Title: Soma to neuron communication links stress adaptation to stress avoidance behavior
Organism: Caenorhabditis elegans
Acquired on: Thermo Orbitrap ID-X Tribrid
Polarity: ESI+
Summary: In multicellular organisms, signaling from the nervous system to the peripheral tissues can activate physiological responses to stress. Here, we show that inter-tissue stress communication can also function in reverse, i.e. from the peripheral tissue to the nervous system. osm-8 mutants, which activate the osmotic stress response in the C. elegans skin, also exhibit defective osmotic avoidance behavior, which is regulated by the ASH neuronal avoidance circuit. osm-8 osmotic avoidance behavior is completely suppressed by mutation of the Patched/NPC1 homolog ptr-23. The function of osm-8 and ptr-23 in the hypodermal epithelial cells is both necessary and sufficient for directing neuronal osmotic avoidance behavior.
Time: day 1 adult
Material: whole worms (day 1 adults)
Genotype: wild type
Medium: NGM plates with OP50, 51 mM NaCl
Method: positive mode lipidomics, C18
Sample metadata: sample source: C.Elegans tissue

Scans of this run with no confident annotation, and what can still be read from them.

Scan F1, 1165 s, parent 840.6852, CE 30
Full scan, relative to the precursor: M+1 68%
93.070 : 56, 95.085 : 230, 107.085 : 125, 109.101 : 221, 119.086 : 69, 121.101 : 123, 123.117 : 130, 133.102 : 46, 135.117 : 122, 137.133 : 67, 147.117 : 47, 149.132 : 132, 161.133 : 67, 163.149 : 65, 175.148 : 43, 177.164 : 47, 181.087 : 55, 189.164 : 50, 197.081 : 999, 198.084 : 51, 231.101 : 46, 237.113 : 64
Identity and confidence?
Low-mass fragments fit 149.132 C11H17+, 137.133 C10H17+, 135.117 C10H15+, 123.117 C9H15+, 121.101 C9H13+, 109.101 C8H13+, 107.085 C8H11+, 95.085 C7H11+, 93.070 C7H9+. No formula scored well. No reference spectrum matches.

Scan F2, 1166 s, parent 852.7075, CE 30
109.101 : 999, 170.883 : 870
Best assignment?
Ion formula probably C54H94NO6+. The spectrum may be mixed.
Peaks:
109.101: C8H13+

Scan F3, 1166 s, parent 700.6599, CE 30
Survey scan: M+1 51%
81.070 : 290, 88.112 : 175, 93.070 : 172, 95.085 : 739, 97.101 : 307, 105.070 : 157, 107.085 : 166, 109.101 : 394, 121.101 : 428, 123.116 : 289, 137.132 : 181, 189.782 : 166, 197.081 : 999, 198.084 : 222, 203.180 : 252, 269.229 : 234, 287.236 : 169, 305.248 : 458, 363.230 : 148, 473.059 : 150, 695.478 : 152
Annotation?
Low-mass fragments fit 137.132 C10H17+, 121.101 C9H13+, 109.101 C8H13+, 107.085 C8H11+, 105.070 C8H9+, 97.101 C7H13+, 95.085 C7H11+, 93.070 C7H9+, 88.112 C5H14N+, 81.070 C6H9+. No formula scored well. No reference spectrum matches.

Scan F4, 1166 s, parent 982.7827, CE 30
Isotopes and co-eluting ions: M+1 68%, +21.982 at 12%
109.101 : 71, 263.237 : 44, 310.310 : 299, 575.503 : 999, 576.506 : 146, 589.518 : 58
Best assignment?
Tentatively CCCCCCC=CCCCCCCCC(=O)OC(COC(=O)CCCCCCCC=CCCCCCCCC)COP(=O)(O)OCCNC(=O)CCCCCCCCCCCCCCCCC or a related isomer (C57H108NO9P, [M+H]+).
Peaks:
109.101: C8H13+
310.310: C20H40NO+
575.503: C37H67O4+
589.518: C38H69O4+

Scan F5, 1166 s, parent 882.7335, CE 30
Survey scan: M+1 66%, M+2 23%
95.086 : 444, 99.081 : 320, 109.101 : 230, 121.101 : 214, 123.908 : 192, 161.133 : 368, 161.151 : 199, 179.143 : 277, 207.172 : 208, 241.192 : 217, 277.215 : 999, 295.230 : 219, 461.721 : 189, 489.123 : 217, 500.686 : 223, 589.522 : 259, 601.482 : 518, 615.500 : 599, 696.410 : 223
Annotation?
Low-mass fragments fit 121.101 C9H13+, 109.101 C8H13+, 99.081 C6H11O+, 95.086 C7H11+. No formula scored well. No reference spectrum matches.

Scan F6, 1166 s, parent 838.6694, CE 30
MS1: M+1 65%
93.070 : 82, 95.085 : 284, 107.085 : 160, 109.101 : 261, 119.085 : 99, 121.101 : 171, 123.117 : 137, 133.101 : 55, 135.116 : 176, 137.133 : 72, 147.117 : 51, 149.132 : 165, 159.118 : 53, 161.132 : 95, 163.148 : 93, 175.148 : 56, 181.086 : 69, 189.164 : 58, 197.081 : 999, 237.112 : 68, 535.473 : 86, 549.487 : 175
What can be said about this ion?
Low-mass fragments fit 163.148 C12H19+, 161.132 C12H17+, 149.132 C11H17+, 147.117 C11H15+, 137.133 C10H17+, 135.116 C10H15+, 133.101 C10H13+, 123.117 C9H15+, 121.101 C9H13+, 119.085 C9H11+, 109.101 C8H13+, 107.085 C8H11+, 95.085 C7H11+, 93.070 C7H9+. No formula scored well. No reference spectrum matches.

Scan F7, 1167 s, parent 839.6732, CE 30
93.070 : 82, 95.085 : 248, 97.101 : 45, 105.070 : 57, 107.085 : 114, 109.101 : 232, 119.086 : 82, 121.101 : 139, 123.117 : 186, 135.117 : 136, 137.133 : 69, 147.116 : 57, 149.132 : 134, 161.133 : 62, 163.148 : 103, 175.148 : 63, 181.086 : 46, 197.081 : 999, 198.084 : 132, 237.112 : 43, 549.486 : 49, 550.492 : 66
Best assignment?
Low-mass fragments fit 163.148 C12H19+, 149.132 C11H17+, 147.116 C11H15+, 135.117 C10H15+, 123.117 C9H15+, 121.101 C9H13+, 119.086 C9H11+, 109.101 C8H13+, 107.085 C8H11+, 105.070 C8H9+, 95.085 C7H11+, 93.070 C7H9+. No formula scored well. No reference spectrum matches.

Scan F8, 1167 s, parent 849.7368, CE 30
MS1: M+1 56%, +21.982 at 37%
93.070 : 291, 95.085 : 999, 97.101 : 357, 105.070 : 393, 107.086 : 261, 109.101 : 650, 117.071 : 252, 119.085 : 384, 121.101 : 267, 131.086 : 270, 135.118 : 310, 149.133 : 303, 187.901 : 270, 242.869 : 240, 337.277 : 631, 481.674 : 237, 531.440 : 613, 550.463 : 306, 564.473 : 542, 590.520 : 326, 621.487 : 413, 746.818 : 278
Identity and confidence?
Low-mass fragments fit 121.101 C9H13+, 119.085 C9H11+, 109.101 C8H13+, 107.086 C8H11+, 105.070 C8H9+, 97.101 C7H13+, 95.085 C7H11+, 93.070 C7H9+. No formula scored well. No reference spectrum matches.

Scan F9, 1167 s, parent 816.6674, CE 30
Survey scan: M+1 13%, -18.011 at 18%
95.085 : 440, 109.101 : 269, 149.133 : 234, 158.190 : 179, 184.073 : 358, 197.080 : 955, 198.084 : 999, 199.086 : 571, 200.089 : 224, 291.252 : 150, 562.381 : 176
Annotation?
Low-mass fragments fit 109.101 C8H13+, 95.085 C7H11+. No formula scored well. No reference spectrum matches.

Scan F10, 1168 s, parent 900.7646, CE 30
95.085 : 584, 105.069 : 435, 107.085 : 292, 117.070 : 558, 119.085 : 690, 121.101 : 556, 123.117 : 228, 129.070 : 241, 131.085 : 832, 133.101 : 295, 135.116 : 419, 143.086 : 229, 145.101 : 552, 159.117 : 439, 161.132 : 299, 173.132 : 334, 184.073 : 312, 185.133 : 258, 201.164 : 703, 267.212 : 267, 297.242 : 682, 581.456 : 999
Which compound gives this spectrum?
Low-mass fragments fit 173.132 C13H17+, 161.132 C12H17+, 159.117 C12H15+, 145.101 C11H13+, 143.086 C11H11+, 135.116 C10H15+, 133.101 C10H13+, 131.085 C10H11+, 123.117 C9H15+, 121.101 C9H13+, 119.085 C9H11+, 117.070 C9H9+, 107.085 C8H11+, 105.069 C8H9+, 95.085 C7H11+. No formula scored well. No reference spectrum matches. The spectrum may be mixed.

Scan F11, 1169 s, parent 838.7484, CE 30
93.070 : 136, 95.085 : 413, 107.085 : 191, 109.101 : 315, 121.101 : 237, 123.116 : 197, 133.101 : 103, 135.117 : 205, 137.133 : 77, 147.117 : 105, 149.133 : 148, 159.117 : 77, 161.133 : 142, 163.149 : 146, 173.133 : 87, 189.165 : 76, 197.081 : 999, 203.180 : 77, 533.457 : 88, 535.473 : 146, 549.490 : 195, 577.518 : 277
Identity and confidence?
Low-mass fragments fit 173.133 C13H17+, 149.133 C11H17+, 147.117 C11H15+, 137.133 C10H17+, 133.101 C10H13+, 123.116 C9H15+, 121.101 C9H13+, 109.101 C8H13+, 107.085 C8H11+, 95.085 C7H11+, 93.070 C7H9+. No formula scored well. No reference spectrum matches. The spectrum may be mixed.

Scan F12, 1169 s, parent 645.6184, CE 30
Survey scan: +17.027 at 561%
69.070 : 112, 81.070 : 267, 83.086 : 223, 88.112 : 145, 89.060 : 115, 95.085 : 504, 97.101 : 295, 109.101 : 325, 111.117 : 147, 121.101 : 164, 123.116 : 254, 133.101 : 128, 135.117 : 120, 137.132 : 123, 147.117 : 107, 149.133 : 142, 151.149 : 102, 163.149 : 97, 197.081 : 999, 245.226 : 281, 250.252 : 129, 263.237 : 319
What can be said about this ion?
The ion is C43H81O3+. Another ion of the same compound would help confirm this.
Peaks:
69.070: C5H9+
81.070: C6H9+
83.086: C6H11+
95.085: C7H11+
97.101: C7H13+
109.101: C8H13+
111.117: C8H15+
121.101: C9H13+
123.116: C9H15+
133.101: C10H13+
135.117: C10H15+
137.132: C10H17+
147.117: C11H15+
149.133: C11H17+
151.149: C11H19+
245.226: C18H29+

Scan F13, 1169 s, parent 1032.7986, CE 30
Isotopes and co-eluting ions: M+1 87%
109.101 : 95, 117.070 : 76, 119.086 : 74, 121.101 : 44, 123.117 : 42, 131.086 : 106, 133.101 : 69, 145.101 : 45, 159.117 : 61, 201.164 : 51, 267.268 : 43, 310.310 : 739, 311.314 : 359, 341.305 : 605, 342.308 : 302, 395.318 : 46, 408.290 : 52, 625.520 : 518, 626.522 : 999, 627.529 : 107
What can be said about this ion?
The ion is C61H111NO9P+. Class: Glycerophospholipids.
Peaks:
109.101: C8H13+
117.070: C9H9+
119.086: C9H11+
121.101: C9H13+
123.117: C9H15+
131.086: C10H11+
133.101: C10H13+
145.101: C11H13+
159.117: C12H15+
201.164: C15H21+
267.268: C18H35O+
310.310: C20H40NO+
341.305: C21H41O3+
408.290: C27H38NO2+

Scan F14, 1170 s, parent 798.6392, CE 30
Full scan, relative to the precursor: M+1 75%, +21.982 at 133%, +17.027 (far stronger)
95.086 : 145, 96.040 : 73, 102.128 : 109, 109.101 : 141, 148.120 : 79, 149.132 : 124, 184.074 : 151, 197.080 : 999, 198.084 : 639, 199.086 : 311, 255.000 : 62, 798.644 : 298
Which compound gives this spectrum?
Low-mass fragments fit 149.132 C11H17+, 109.101 C8H13+, 95.086 C7H11+. No formula scored well. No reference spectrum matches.

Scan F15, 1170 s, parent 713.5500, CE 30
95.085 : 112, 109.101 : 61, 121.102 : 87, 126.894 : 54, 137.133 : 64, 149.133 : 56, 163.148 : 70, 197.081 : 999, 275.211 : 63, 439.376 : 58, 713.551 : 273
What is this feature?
Low-mass fragments fit 163.148 C12H19+, 109.101 C8H13+, 95.085 C7H11+. No formula scored well. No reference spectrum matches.

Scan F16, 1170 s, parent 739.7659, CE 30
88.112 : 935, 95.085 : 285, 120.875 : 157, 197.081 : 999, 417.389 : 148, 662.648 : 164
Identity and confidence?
Low-mass fragments fit 95.085 C7H11+, 88.112 C5H14N+. No formula scored well. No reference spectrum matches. The spectrum may be mixed.

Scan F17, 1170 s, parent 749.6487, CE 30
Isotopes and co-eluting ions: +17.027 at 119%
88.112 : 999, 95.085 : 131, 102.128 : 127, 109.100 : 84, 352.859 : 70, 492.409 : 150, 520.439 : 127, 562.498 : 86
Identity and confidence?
The ion is C46H86NO6+. Class: Glycerolipids. What was isolated is the M+1 isotope of that ion.

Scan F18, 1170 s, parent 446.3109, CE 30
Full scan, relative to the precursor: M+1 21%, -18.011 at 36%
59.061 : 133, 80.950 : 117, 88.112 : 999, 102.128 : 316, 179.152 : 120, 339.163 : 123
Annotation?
Ion formula probably C23H44NO7+. A better scan would help confirm this.
Peaks:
88.112: C5H14N+
102.128: C6H16N+

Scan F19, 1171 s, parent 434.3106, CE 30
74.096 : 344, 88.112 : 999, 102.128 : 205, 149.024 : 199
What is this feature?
Ion formula probably C22H44NO7+. Another ion of the same compound would help confirm this. The spectrum may be mixed.
Peaks:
74.096: C4H12N+
88.112: C5H14N+
102.128: C6H16N+
149.024: C8H5O3+

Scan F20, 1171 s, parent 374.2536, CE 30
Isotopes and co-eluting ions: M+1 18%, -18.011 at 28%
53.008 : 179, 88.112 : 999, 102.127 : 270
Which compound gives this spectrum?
Ion formula probably C19H36NO6+. A better scan would help confirm this.
Peaks:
88.112: C5H14N+
102.127: C6H16N+

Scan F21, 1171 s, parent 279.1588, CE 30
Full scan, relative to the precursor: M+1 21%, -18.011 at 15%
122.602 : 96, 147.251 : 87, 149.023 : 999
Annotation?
The ion is C16H23O4+. Class: Benzene and substituted derivatives. A better scan would help confirm this.
Peaks:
149.023: C8H5O3+
Structure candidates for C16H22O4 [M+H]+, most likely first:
Dibutyl phthalate, CCCCOC(=O)c1ccccc1C(=O)OCCCC (0.23)
Diisobutyl phthalate, CC(C)COC(=O)c1ccccc1C(=O)OCC(C)C (0.05)
Octyl hydrogen phthalate, CCCCCCCCOC(=O)c1ccccc1C(=O)O (0.04)
none of these (0.68)

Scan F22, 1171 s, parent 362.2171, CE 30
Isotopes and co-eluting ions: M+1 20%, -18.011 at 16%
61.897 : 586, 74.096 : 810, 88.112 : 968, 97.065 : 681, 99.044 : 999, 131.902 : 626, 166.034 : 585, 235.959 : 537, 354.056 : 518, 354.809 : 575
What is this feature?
Ion formula probably C17H32NO7+.
Peaks:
97.065: C6H9O+
99.044: C5H7O2+
166.034: C4H8NO6+
